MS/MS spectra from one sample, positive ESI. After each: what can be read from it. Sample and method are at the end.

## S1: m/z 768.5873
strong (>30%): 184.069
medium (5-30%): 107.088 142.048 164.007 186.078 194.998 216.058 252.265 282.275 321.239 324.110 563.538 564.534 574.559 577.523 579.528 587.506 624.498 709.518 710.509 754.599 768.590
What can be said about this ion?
Unknown. RT 9.0 min.

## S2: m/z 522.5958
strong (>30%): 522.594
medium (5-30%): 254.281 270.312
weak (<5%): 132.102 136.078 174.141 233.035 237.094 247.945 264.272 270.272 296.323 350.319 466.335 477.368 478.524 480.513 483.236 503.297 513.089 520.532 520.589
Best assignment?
Tentative composition C36H76N+. RT 10.0 min.

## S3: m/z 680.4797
strong (>30%): 495.265 [C30H40O4P+] 551.326 [C34H48O4P+] 607.386 [C38H56O4P+ (C4H11N lost)] 663.449 [C42H64O4P+ (NH3 lost)] 664.450 [C41H63NO4P+ (CH4 lost)]
medium (5-30%): 101.067 125.091 155.014 184.070 185.073 204.085 225.218 280.998 339.283 377.208 403.243 448.363 538.321 552.321 [C33H47NO4P+] 608.392 664.550 677.527
Annotation?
Tentative composition C42H67NO4P+. RT 9.6 min.

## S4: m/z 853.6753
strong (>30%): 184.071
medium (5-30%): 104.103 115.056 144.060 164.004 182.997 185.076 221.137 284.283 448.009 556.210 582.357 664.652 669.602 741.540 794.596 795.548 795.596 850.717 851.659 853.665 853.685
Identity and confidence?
Tentative composition C49H94N2O7P+. RT 9.4 min.

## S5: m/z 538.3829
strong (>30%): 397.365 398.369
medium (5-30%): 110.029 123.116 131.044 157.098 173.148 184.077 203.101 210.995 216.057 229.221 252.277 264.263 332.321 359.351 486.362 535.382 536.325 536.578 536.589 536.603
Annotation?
Tentative composition C27H57NO7P+. A better scan would help confirm this. Much of the strong signal is not assigned to this ion. RT 8.7 min.

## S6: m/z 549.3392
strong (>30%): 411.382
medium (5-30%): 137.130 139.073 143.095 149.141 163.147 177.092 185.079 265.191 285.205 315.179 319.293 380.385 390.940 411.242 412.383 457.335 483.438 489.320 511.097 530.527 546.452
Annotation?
Tentative composition C29H50NaO8+. Another ion of the same compound would help confirm this. Much of the strong signal is not assigned to this ion. RT 9.4 min.

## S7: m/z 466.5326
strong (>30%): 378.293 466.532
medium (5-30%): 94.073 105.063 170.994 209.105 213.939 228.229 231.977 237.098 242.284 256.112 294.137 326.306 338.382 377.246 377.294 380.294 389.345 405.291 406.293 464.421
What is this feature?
Tentative composition C32H68N+. A better scan would help confirm this. Much of the strong signal is not assigned to this ion. RT 9.7 min.

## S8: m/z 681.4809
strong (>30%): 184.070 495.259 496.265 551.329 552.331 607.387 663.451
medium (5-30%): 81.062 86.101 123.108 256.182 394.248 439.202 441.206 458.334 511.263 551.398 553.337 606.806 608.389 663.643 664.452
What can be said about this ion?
Tentative composition C42H67NO4P+. The selected precursor is its M+1 isotope peak. RT 9.0 min.

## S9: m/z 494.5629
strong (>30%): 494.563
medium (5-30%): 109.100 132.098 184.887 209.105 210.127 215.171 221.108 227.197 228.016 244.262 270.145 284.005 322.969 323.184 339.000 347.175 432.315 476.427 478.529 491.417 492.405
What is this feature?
Tentative composition C34H72N+. A better scan would help confirm this. RT 9.7 min.

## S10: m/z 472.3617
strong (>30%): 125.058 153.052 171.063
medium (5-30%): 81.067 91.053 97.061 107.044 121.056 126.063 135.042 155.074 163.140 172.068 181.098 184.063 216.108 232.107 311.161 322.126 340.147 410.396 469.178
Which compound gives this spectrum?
Tentative composition C26H50NO6+. Much of the strong signal is not assigned to this ion. RT 9.7 min.

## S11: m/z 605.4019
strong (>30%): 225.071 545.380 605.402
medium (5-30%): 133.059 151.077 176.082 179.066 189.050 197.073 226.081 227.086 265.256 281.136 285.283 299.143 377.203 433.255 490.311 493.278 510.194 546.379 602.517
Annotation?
Tentative composition C33H58NaO8+. A better scan would help confirm this. RT 10.3 min.

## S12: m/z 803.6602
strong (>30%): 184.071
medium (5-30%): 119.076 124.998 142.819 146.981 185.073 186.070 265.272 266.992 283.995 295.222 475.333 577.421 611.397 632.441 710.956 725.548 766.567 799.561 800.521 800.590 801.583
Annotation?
Tentative composition C45H92N2O7P+. RT 10.3 min.

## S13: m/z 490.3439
strong (>30%): 305.129 [C19H17N2O2+] 361.192 [C23H25N2O2+] 362.194 417.254 [C27H33N2O2+ (C4H11N lost)] 473.315 [C31H41N2O2+ (NH3 lost)]
medium (5-30%): 101.069 106.082 178.172 185.087 249.067 249.107 290.246 [C19H32NO+] 361.261 [C25H33N2+] 363.172 364.209 397.793 431.306 [C29H39N2O+ (C2H5NO lost)] 474.315
weak (<5%): 166.101 250.071 280.864 373.206
Which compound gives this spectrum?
Tentative composition C31H44N3O2+. A better scan would help confirm this. RT 9.8 min.

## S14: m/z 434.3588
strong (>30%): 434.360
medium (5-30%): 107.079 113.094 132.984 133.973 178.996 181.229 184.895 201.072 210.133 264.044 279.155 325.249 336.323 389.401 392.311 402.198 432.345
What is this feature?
Tentative composition C27H48NO3+. A better scan would help confirm this. RT 9.9 min.

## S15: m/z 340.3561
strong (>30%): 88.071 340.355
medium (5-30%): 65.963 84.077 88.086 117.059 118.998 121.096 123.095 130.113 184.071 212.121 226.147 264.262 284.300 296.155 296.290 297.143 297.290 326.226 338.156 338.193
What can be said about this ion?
Tentative composition C22H46NO+. This spectrum alone may not be enough to confirm it. RT 10.2 min.

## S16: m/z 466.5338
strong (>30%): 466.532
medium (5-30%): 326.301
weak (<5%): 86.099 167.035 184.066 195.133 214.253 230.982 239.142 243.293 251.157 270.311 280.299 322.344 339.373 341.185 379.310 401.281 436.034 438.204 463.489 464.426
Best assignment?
Tentative composition C32H68N+. RT 10.2 min.

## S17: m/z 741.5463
strong (>30%): 184.071 682.479 [C38H69NO7P+ (C3H9N lost)] 683.483
medium (5-30%): 87.048 97.099 [C7H13+] 111.113 124.999 [C2H6O4P+] 137.067 169.084 [C9H13O3+] 181.162 263.233 [C13H31N2O3+] 267.275 353.231 483.390 558.481 559.489 599.512 603.530 680.496 [C39H71NO6P+ (C2H7NO lost)] 697.471 739.501 741.556 [precursor]
Which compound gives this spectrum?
Tentative composition C41H78N2O7P+. RT 9.3 min.

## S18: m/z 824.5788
strong (>30%): 184.072
medium (5-30%): 86.092 120.962 146.978 147.166 160.105 184.104 185.074 194.998 253.288 [C18H37+] 254.273 433.275 639.491 641.508 642.570 765.500 [C43H74O9P+ (C3H9N lost)] 765.576 [C45H82O7P+ (CHNO2 lost)] 766.568 [C44H81NO7P+ (C2H2O2 lost)] 767.575 784.593 807.634 824.574 [precursor]
Annotation?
Tentative composition C46H83NO9P+. RT 9.1 min.

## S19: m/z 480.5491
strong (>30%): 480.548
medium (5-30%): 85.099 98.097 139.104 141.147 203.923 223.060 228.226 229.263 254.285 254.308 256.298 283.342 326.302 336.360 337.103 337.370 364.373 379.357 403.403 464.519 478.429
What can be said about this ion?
Tentative composition C33H70N+. RT 10.3 min.

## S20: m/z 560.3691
strong (>30%): 397.368 [C25H49O3+] 517.327 [C25H51NaO7P+ (C2H5N lost)] 518.326
medium (5-30%): 83.081 95.084 [C7H11+] 108.962 125.127 139.111 [C9H15O+] 141.142 176.043 [C4H12NNaO3P+] 177.110 178.109 221.158 228.043 263.236 [C18H31O+] 314.269 [C18H36NO3+] 315.217 398.370 403.203 425.809 499.313 [C25H49NaO6P+ (C2H7NO lost)] 501.329
What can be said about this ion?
Tentatively the lipid LPE 22:0 (C27H56NO7P, [M+Na]+). RT 8.9 min.

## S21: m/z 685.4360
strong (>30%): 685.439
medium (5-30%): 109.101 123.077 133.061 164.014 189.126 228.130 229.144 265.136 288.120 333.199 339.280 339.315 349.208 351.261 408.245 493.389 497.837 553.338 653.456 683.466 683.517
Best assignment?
Tentative composition C42H63NaO4P+. Another ion of the same compound would help confirm this. RT 9.6 min.

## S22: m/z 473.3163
strong (>30%): 249.065 [C13H14O3P+] 305.128 [C17H22O3P+] 361.191 [C21H30O3P+]
medium (5-30%): 81.069 [C6H9+] 101.063 133.107 153.052 173.034 [C7H10O3P+] 250.071 305.170 306.133 362.193 363.199 417.253 [C25H38O3P+ (C4H8 lost)] 471.347
weak (<5%): 125.054 146.090 169.883 229.089 305.201 307.139 404.414
What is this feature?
C29H46O3P+; most likely C29H45O3P as [M+H]+. No structure assigned. Likely class: Benzene and substituted derivatives. RT 9.8 min.
Structure candidates for C29H45O3P [M+H]+, most likely first: CC(C)(C)c1ccc(OP(C)(=O)Oc2ccc(C(C)(C)C)cc2C(C)(C)C)c(C(C)(C)C)c1, p=0.25; bis(2,4-ditert-butylphenyl) methyl phosphite, COP(Oc1ccc(C(C)(C)C)cc1C(C)(C)C)Oc1ccc(C(C)(C)C)cc1C(C)(C)C, p=0.14; Cc1cc(C(C)(C)C)c(OP(O)Oc2ccc(C(C)(C)C)cc2C(C)(C)C)c(C(C)(C)C)c1, p=0.11; something else, p=0.50

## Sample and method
Study organism: Homo sapiens
Acquired on: maXis
Preparation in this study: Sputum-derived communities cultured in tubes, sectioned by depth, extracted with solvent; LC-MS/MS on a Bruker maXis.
Run details: material: sputum culture section; treatment: untreated
Study: 3D WinCF Tubes
